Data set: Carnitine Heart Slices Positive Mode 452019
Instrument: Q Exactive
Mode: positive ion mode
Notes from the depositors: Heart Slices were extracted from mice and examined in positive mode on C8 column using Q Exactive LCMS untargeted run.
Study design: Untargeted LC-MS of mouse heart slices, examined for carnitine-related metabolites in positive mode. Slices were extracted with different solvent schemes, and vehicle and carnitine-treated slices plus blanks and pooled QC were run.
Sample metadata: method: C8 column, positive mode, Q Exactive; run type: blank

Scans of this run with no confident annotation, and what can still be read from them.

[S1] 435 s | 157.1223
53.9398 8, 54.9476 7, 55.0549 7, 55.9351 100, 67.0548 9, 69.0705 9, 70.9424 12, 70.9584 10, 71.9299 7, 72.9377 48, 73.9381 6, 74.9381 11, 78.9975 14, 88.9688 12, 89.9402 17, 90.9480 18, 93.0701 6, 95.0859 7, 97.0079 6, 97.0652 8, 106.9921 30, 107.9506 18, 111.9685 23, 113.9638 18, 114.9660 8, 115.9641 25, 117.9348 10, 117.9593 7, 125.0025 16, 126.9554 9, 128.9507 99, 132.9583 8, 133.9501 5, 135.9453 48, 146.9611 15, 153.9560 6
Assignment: Best ion formula, uncertain: C9H17O2+. The call may need more than this one scan. Some main peaks are unassigned, so the spectrum may be mixed.

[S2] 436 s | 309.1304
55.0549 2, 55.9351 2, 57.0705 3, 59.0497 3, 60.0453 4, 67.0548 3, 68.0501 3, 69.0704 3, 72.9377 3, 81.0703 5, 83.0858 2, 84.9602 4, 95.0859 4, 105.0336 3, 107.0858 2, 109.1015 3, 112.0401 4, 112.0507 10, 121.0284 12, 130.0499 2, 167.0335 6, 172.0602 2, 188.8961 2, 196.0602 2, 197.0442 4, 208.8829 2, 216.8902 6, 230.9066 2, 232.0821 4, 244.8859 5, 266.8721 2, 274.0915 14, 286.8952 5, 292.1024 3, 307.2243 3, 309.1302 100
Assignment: Best ion formula, uncertain: C11H21N2O8+.
Peak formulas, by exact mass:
55.0549 C4H7+
57.0705 C4H9+
59.0497 C3H7O+
60.0453 C2H6NO+
67.0548 C5H7+
68.0501 C4H6N+
69.0704 C5H9+
81.0703 C6H9+
83.0858 C6H11+
95.0859 C7H11+
105.0336 C7H5O+
107.0858 C8H11+
109.1015 C8H13+
112.0401 C5H6NO2+
121.0284 C7H5O2+
130.0499 C5H8NO3+
167.0335 C8H7O4+
172.0602 C7H10NO4+
196.0602 C9H10NO4+
197.0442 C9H9O5+
232.0821 C9H14NO6+ (C2H7NO2 lost)
274.0915 C11H16NO7+ (H2O + NH3 lost)
292.1024 C11H18NO8+ (NH3 lost)
309.1302 precursor

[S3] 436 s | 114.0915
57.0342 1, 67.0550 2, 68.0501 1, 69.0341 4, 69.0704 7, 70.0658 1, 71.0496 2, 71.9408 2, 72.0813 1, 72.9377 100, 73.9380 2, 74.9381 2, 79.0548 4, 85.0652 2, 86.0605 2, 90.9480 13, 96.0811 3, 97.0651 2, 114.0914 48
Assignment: Best ion formula, uncertain: C6H12NO+. Some main peaks are unassigned, so the spectrum may be mixed.
